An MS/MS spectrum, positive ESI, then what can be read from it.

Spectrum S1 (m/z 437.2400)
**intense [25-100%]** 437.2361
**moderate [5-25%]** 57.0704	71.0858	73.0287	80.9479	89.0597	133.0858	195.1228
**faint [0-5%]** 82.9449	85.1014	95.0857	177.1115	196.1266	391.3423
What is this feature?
Low-mass fragments fit 95.0857 C7H11+, 89.0597 C4H9O2+, 85.1014 C6H13+, 73.0287 C3H5O2+, 71.0858 C5H11+, 57.0704 C4H9+. No confident formula. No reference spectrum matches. Observed at 347 s.

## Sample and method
Source given for the study: environmental samples
Acquired on: Q Exactive
Preparation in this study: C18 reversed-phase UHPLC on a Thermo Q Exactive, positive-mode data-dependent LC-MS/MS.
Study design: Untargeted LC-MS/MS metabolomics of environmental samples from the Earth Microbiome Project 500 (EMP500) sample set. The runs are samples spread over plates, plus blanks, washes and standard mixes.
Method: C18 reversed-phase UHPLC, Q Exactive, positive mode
Project: EMP 500 Metabolomics
